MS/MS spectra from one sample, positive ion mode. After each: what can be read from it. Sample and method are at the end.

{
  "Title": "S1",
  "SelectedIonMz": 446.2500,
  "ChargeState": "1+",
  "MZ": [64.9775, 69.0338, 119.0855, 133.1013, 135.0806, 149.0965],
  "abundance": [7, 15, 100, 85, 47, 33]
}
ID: Small ions: 149.0965 C10H13O+, 135.0806 C9H11O+, 133.1013 C10H13+, 119.0855 C9H11+, 69.0338 C4H5O+. RT 5.1 min.

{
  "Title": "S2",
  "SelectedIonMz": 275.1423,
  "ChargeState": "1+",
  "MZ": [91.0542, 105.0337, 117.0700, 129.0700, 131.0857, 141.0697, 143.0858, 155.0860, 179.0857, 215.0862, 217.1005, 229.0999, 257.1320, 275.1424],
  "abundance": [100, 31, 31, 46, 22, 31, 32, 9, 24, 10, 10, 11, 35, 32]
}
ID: Ion C20H19O+, likely [M+H]+ of C20H18O; structure open. Confidence 0.74. RT 5.1 min.
Fragment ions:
  91.0542 C7H7+
  105.0337 C7H5O+
  117.0700 C9H9+
  129.0700 C10H9+
  131.0857 C10H11+
  141.0697 C11H9+
  143.0858 C11H11+
  155.0860 C12H11+
  179.0857 C14H11+ (C6H8O lost)
  215.0862 C17H11+ (C3H8O lost)
  217.1005 C17H13+ (C3H6O lost)
  257.1320 C20H17+ (H2O lost)
  275.1424 C20H19O+ precursor

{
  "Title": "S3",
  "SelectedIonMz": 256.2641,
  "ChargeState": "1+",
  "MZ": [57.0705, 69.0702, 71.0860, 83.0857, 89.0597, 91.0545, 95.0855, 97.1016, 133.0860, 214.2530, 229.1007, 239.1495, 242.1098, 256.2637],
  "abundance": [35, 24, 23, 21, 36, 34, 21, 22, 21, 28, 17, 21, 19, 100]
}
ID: Best ion formula, uncertain: C16H34NO+. A better scan would help confirm this. RT 5.1 min.

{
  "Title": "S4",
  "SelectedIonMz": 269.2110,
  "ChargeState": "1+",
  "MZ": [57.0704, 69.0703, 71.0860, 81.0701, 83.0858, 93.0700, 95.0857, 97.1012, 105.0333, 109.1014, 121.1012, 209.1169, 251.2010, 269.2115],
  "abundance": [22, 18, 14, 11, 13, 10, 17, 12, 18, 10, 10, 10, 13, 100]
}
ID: Best ion formula, uncertain: C16H29O3+. Confidence 0.77. RT 5.1 min.
Fragment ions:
  57.0704 C4H9+
  69.0703 C5H9+
  71.0860 C5H11+
  81.0701 C6H9+
  83.0858 C6H11+
  93.0700 C7H9+
  95.0857 C7H11+
  97.1012 C7H13+
  105.0333 C7H5O+
  109.1014 C8H13+
  121.1012 C9H13+
  251.2010 C16H27O2+ (H2O lost)
  269.2115 C16H29O3+ precursor

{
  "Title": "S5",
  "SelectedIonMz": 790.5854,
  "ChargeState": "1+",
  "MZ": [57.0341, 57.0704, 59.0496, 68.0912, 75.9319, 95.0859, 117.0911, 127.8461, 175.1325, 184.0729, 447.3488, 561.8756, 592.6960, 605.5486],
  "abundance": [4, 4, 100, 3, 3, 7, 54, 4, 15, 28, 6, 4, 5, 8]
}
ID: Likely CC(O)COC(C)COC(C)COC(C)COC(C)COC(C)COC(C)COC(C)COC(C)COC(C)COC(C)COC(C)COC(C)CO (C39H80O14, [M+NH4]+). Likely class: Organooxygen compounds. Confidence 0.77. RT 5.1 min.
Ranked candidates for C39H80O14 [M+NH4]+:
  0.77 CC(O)COC(C)COC(C)COC(C)COC(C)COC(C)COC(C)COC(C)COC(C)COC(C)COC(C)COC(C)COC(C)CO
  0.23 other
Fragment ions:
  59.0496 C3H7O+
  95.0859 C7H11+
  117.0911 C6H13O2+
  175.1325 C9H19O3+
  184.0729 C9H12O4+•

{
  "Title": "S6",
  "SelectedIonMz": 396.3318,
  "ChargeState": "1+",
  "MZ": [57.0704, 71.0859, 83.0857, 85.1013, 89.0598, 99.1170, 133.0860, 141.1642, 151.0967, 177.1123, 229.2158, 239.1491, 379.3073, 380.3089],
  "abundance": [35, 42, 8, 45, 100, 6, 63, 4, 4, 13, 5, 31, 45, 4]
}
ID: Tentatively 2-[2-[2-[2-(2-decoxyethoxy)ethoxy]ethoxy]ethoxy]ethanol, CCCCCCCCCCOCCOCCOCCOCCOCCO or a related isomer (C20H42O6, [M+NH4]+). Likely class: Organooxygen compounds. Confidence 0.53. RT 5.1 min.
Ranked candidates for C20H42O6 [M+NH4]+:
  0.53 2-[2-[2-[2-(2-decoxyethoxy)ethoxy]ethoxy]ethoxy]ethanol, CCCCCCCCCCOCCOCCOCCOCCOCCO
  0.06 CCCCC(C)CCCCOCCOCCOCCOCCOCCO
  0.05 CCCCCCC(C)CCOCCOCCOCCOCCOCCO
  0.04 CC(C)CCCCCCCOCCOCCOCCOCCOCCO
  0.04 CCCCCC(C)CCCOCCOCCOCCOCCOCCO
  0.28 other
Fragment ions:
  57.0704 C4H9+
  71.0859 C5H11+
  83.0857 C6H11+
  85.1013 C6H13+
  89.0598 C4H9O2+
  99.1170 C7H15+
  133.0860 C6H13O3+
  141.1642 C10H21+
  151.0967 C6H15O4+
  177.1123 C8H17O4+
  239.1491 C10H23O6+

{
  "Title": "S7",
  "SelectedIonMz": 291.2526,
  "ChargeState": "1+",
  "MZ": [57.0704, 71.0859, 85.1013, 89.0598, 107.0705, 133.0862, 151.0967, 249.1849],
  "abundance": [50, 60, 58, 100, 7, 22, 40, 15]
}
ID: [M+H]+ of C16H34O4; probably 2-[2-(2-decoxyethoxy)ethoxy]ethanol, CCCCCCCCCCOCCOCCOCCO or a near isomer. Confidence 0.72. RT 5.1 min.
Ranked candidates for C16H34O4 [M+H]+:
  0.72 2-[2-(2-decoxyethoxy)ethoxy]ethanol, CCCCCCCCCCOCCOCCOCCO
  0.03 2-[2-[2-(8-methylnonoxy)ethoxy]ethoxy]ethanol, CC(C)CCCCCCCOCCOCCOCCO
  0.25 other
Fragment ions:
  57.0704 C4H9+
  71.0859 C5H11+
  85.1013 C6H13+
  107.0705 C4H11O3+
  151.0967 C6H15O4+

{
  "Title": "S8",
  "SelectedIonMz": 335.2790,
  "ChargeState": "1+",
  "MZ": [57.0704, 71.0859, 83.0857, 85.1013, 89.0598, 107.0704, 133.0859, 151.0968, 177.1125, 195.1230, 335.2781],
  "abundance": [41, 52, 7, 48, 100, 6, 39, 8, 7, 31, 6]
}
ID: Tentatively 2-[2-[2-(2-decoxyethoxy)ethoxy]ethoxy]ethanol, CCCCCCCCCCOCCOCCOCCOCCO or a related isomer (C18H38O5, [M+H]+). Likely class: Organooxygen compounds. Confidence 0.70. RT 5.1 min.
Ranked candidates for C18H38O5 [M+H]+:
  0.70 2-[2-[2-(2-decoxyethoxy)ethoxy]ethoxy]ethanol, CCCCCCCCCCOCCOCCOCCOCCO
  0.30 other
Fragment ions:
  57.0704 C4H9+
  71.0859 C5H11+
  83.0857 C6H11+
  85.1013 C6H13+
  107.0704 C4H11O3+
  151.0968 C6H15O4+
  195.1230 C8H19O5+
  335.2781 C18H39O5+ precursor

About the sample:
Organism: Homo sapiens
Mass spectrometer: Q Exactive
Material: standard mix of compounds
Run type: standard
Method: C18 positive ESI, Q Exactive
Title: Amerindians UrbanizationGradient
